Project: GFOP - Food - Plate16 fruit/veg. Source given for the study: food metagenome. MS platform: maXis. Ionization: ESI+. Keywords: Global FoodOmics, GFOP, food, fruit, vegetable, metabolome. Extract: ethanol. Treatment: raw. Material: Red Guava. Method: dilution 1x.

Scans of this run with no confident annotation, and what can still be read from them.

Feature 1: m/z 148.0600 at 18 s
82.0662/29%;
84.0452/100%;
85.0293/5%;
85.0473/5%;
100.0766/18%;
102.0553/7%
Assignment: Tentative composition C5H10NO4+. The call may need more than this one scan.
Ranked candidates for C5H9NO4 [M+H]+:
glutamic acid, NC(CCC(=O)O)C(=O)O (48%)
none of these (52%)
Peak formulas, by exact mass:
102.0553 C4H8NO2+ loss of CH2O2
84.0452 C4H6NO+ loss of CH2O2 + H2O

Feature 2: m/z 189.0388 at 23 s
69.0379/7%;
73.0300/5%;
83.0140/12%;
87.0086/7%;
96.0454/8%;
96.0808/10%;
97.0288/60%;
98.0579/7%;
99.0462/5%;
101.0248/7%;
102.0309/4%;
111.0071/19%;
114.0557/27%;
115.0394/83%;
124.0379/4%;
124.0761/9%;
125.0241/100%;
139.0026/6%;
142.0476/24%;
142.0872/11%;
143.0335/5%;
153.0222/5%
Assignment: The ion is C7H9O6+. This ion alone may not settle the call.

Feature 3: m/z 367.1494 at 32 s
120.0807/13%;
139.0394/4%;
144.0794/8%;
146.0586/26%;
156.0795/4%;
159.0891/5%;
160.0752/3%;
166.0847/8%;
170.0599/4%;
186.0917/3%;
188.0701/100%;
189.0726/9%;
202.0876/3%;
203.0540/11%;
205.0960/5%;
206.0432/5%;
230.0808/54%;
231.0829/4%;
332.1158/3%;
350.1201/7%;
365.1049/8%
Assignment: Tentatively 1-beta-D-Glucopyranosyl-L-tryptophan, NC(Cc1cn(C2OC(CO)C(O)C(O)C2O)c2ccccc12)C(=O)O or a related isomer (C17H22N2O7, [M+H]+).
Ranked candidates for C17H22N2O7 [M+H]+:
Tryptophan 2-C-mannoside, NC(Cc1c(C2OC(CO)C(O)C(O)C2O)[nH]c2ccccc12)C(=O)O (29%)
1-beta-D-Glucopyranosyl-L-tryptophan, NC(Cc1cn(C2OC(CO)C(O)C(O)C2O)c2ccccc12)C(=O)O (9%)
NC(Cc1c[nH]c2ccccc12)C(=O)OC1C(O)OC(CO)C(O)C1O (4%)
none of these (58%)
Peak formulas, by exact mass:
230.0808 C13H12NO3+
205.0960 C11H13N2O2+
203.0540 C8H11O6+
188.0701 C11H10NO2+
120.0807 C8H10N+

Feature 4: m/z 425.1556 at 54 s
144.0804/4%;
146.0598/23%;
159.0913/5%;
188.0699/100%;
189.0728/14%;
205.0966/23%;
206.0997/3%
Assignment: Small ions: 159.0913 C10H11N2+. Ranked ion formulas (unconfirmed): C20H21N6O5+ (96% of fragment height); C20H29N2O4S2+ (91% of fragment height). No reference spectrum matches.

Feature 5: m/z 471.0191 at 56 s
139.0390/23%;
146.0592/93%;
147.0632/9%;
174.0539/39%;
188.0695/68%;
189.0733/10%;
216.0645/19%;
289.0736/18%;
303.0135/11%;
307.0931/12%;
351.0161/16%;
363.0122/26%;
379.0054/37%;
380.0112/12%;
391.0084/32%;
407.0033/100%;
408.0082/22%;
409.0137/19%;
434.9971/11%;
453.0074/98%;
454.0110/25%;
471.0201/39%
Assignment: The ion is C21H11O13+. A better scan would help confirm this.

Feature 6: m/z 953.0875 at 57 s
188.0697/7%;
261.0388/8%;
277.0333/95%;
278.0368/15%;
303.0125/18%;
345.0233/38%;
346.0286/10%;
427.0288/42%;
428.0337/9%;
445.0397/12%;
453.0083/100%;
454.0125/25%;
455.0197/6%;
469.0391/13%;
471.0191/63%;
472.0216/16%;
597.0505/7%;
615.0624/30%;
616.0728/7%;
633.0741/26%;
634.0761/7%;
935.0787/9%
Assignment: Tentatively O=C(O)c1cc(O)c(O)c(O)c1Oc1cc2c(c(O)c1O)-c1c(cc(O)c(O)c1O)C(=O)OCC1OC(O)C3OC(=O)c4cc(O)c(O)c(O)c4-c4c(cc(O)c(O)c4O)C(=O)OC3C1OC2=O or a related isomer (C41H28O27, [M+H]+).
Peak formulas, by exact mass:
935.0787 C41H27O26+ loss of H2O
615.0624 C27H19O17+
597.0505 C27H17O16+
471.0191 C21H11O13+
469.0391 C22H13O12+
445.0397 C20H13O12+
427.0288 C20H11O11+
345.0233 C16H9O9+
277.0333 C13H9O7+
261.0388 C13H9O6+

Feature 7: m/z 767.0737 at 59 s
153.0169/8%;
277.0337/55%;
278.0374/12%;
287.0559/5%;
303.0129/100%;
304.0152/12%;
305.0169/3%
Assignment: Tentative composition C34H23O21+.
Ranked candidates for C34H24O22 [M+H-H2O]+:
Pedunculagin, O=C1OCC2OC(O)C3OC(=O)c4cc(O)c(O)c(O)c4-c4c(cc(O)c(O)c4O)C(=O)OC3C2OC(=O)c2cc(O)c(O)c(O)c2-c2c1cc(O)c(O)c2O (25%)
none of these (75%)
Peak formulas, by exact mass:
287.0559 C15H11O6+
277.0337 C13H9O7+

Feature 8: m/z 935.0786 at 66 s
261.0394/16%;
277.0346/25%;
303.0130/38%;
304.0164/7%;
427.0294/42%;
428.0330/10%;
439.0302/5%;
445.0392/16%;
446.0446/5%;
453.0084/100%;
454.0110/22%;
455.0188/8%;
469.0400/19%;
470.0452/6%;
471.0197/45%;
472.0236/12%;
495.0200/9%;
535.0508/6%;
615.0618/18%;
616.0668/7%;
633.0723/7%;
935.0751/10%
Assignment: C41H27O26+; most likely C41H26O26 as [M+H]+. No structure assigned. Class: Tannins.
Peak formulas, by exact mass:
935.0751 C41H27O26+ precursor
615.0618 C27H19O17+
535.0508 C26H15O13+
471.0197 C21H11O13+
469.0400 C22H13O12+
445.0392 C20H13O12+
439.0302 C21H11O11+
427.0294 C20H11O11+
277.0346 C13H9O7+
261.0394 C13H9O6+

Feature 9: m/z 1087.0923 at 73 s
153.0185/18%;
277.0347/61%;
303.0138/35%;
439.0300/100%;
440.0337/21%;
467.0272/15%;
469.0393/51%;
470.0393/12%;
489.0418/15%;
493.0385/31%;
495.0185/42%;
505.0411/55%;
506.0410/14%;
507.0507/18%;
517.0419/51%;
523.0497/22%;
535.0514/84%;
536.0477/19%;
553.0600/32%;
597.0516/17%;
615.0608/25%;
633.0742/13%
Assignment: Tentative composition C48H31O30+.
Peak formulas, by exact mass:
615.0608 C27H19O17+
505.0411 C25H13O12+
493.0385 C24H13O12+
469.0393 C22H13O12+
439.0300 C21H11O11+
277.0347 C13H9O7+
153.0185 C7H5O4+

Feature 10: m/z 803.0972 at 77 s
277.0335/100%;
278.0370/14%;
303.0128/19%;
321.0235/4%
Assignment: Tentative composition C34H27O23+.
Peak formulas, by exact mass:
277.0335 C13H9O7+

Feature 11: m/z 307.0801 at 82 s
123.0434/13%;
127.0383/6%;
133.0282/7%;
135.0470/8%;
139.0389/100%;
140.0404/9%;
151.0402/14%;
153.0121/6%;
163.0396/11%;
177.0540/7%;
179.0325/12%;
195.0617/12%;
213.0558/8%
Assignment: Small ions: 139.0389 C7H7O3+. No confident formula. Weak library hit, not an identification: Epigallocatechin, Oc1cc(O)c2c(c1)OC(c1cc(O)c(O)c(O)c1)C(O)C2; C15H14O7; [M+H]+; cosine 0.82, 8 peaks.

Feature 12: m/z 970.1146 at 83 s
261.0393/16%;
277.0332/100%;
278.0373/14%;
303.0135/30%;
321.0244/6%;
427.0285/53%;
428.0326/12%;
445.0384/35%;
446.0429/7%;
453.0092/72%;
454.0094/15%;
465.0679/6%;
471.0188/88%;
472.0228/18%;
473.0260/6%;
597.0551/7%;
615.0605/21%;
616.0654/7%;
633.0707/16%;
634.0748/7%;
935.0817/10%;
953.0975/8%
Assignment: Tentatively O=C(O)c1cc(O)c(O)c(O)c1Oc1c(O)cc2c(c1O)-c1c(cc(O)c(O)c1O)C(=O)OC1C(COC2=O)OC(O)C2OC(=O)c3cc(O)c(O)c(O)c3-c3c(cc(O)c(O)c3O)C(=O)OC21 or a related isomer (C41H28O27, [M+NH4]+). Class: Tannins.
Peak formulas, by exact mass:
633.0707 C27H21O18+
615.0605 C27H19O17+
597.0551 C20H21O21+
471.0188 C21H11O13+
454.0094 C13H12NO17+
445.0384 C20H13O12+
427.0285 C20H11O11+
321.0244 C14H9O9+
277.0332 C13H9O7+
261.0393 C13H9O6+

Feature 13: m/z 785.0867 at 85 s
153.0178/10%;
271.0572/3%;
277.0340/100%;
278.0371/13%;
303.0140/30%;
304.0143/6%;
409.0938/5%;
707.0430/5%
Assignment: C34H25O22+; most likely C34H24O22 as [M+H]+. No structure assigned.
Ranked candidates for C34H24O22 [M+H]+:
Pedunculagin, O=C1OCC2OC(O)C3OC(=O)c4cc(O)c(O)c(O)c4-c4c(cc(O)c(O)c4O)C(=O)OC3C2OC(=O)c2cc(O)c(O)c(O)c2-c2c1cc(O)c(O)c2O (30%)
none of these (70%)
Peak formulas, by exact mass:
277.0340 C13H9O7+
153.0178 C7H5O4+

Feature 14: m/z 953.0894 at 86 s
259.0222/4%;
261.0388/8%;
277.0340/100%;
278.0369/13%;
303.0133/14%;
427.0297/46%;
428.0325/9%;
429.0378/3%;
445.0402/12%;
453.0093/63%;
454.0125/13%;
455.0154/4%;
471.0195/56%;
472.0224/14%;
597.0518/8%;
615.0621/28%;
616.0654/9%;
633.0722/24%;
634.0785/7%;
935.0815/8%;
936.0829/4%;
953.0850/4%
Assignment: Tentatively O=C(O)c1cc(O)c(O)c(O)c1Oc1cc2c(c(O)c1O)-c1c(cc(O)c(O)c1O)C(=O)OCC1OC(O)C3OC(=O)c4cc(O)c(O)c(O)c4-c4c(cc(O)c(O)c4O)C(=O)OC3C1OC2=O or a related isomer (C41H28O27, [M+H]+).
Peak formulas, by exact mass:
953.0850 C41H29O27+ precursor
935.0815 C41H27O26+ loss of H2O
633.0722 C27H21O18+
615.0621 C27H19O17+
597.0518 C27H17O16+
471.0195 C21H11O13+
445.0402 C20H13O12+
427.0297 C20H11O11+
277.0340 C13H9O7+
261.0388 C13H9O6+

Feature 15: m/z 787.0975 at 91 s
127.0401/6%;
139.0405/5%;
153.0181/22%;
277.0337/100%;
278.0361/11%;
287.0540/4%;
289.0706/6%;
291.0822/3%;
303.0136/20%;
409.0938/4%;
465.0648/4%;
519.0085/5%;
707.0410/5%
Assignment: C34H27O22+; most likely C34H26O22 as [M+H]+. No structure assigned.
Ranked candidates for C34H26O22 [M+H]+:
Tellimagrandin I, O=C(OC1C(O)OC2COC(=O)c3cc(O)c(O)c(O)c3-c3c(cc(O)c(O)c3O)C(=O)OC2C1OC(=O)c1cc(O)c(O)c(O)c1)c1cc(O)c(O)c(O)c1 (11%)
O=C(OCC1OC(OC(=O)c2cc(O)c(O)c(O)c2)C(O)C2OC(=O)c3cc(O)c(O)c(O)c3-c3c(cc(O)c(O)c3O)C(=O)OC12)c1cc(O)c(O)c(O)c1 (4%)
none of these (85%)
Peak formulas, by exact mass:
519.0085 C14H15O21+
289.0706 C15H13O6+
287.0540 C15H11O6+
277.0337 C13H9O7+
153.0181 C7H5O4+

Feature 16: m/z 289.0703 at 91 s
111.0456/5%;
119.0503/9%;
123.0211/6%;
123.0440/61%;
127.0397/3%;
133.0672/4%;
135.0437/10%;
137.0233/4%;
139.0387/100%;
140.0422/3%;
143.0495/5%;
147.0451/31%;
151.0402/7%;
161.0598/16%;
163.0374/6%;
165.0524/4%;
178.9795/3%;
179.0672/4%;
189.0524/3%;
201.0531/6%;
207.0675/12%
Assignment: Tentative composition C15H13O6+. The call may need more than this one scan.
Ranked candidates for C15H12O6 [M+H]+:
O=C1Cc2c(O)cc(O)cc2OC1c1ccc(O)c(O)c1 (8%)
2-(3,4-dihydroxyphenyl)-4H-chromene-4,5,7-triol, Oc1cc(O)c2c(c1)OC(c1ccc(O)c(O)c1)=CC2O (4%)
none of these (88%)
Peak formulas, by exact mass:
161.0598 C10H9O2+
143.0495 C10H7O+
139.0387 C7H7O3+
137.0233 C7H5O3+
135.0437 C8H7O2+
123.0440 C7H7O2+

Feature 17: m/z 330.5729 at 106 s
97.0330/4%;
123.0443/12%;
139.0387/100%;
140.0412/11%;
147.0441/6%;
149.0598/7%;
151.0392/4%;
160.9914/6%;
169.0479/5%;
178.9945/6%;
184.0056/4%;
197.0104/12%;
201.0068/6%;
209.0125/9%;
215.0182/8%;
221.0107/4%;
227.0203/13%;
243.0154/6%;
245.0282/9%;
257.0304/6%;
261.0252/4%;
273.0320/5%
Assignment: Small ions: 123.0443 C7H7O2+. No confident formula. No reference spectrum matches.

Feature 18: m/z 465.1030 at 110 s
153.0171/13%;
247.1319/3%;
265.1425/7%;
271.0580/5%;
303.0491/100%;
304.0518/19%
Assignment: The ion is C21H21O12+. A better scan would help confirm this.
Peak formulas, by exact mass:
303.0491 C15H11O7+
153.0171 C7H5O4+

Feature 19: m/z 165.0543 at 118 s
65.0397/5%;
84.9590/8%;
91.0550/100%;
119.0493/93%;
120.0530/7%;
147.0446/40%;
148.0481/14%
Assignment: Tentative composition C9H9O3+. The call may need more than this one scan.
Peak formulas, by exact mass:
147.0446 C9H7O2+ loss of H2O
119.0493 C8H7O+ loss of CH2O2
91.0550 C7H7+ loss of C2H2O3

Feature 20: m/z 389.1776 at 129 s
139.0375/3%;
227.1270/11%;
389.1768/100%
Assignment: Tentative composition C16H30NaO9+. This ion alone may not settle the call.
Peak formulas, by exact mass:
389.1768 C16H30NaO9+ precursor
227.1270 C12H19O4+

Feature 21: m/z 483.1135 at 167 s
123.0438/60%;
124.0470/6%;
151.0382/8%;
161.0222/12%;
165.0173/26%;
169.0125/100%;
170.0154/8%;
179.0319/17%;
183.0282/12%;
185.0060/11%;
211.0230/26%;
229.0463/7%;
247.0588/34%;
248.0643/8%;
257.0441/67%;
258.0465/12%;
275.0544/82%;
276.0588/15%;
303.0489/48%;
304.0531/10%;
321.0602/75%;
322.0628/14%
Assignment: Tentatively O=C1c2c(cc(O)c(OC3OC(CO)C(O)C(O)C3O)c2O)OC(c2ccc(O)c(O)c2)C1O or a related isomer (C21H22O13, [M+H]+).
Peak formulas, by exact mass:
321.0602 C15H13O8+
303.0489 C15H11O7+
275.0544 C14H11O6+
257.0441 C14H9O5+
247.0588 C13H11O5+
211.0230 C9H7O6+
183.0282 C8H7O5+
169.0125 C7H5O5+
165.0173 C8H5O4+
161.0222 C9H5O3+
151.0382 C8H7O3+
123.0438 C7H7O2+

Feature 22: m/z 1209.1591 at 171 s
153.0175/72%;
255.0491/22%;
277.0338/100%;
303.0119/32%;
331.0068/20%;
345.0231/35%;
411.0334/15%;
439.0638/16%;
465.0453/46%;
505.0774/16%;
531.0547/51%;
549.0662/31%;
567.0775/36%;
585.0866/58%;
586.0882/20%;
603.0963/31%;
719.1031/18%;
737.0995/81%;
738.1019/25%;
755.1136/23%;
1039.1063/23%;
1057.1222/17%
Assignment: C56H41O31+; most likely C56H40O31 as [M+H]+. No structure assigned. Class: Tannins.
Ranked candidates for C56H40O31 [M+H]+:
Stenophyllanin A, O=C(OC1COC(=O)c2cc(O)c(O)c(O)c2-c2c(cc(O)c(O)c2O)C(=O)OC1C1OC(=O)c2cc(O)c(O)c(O)c2-c2c(O)c(O)c(O)c3c2C(=O)OC1C3c1c(O)cc(O)c2c1OC(c1ccc(O)c(O)c1)C(O)C2)c1cc(O)c(O)c(O)c1 (40%)
O=C(OC1COC(=O)c2cc(O)c(O)c(O)c2-c2c(cc(O)c(O)c2O)C(=O)OC1C1OC(=O)c2cc(O)c(O)c(O)c2-c2c(O)c(O)c(O)c3c2C(=O)OC1C3c1c(O)cc2c(c1O)CC(O)C(c1ccc(O)c(O)c1)O2)c1cc(O)c(O)c(O)c1 (19%)
none of these (41%)
Peak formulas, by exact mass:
1039.1063 C48H31O27+
719.1031 C38H23O15+
505.0774 C26H17O11+
465.0453 C23H13O11+
439.0638 C22H15O10+
411.0334 C20H11O10+
345.0231 C16H9O9+
277.0338 C13H9O7+
255.0491 C11H11O7+
153.0175 C7H5O4+
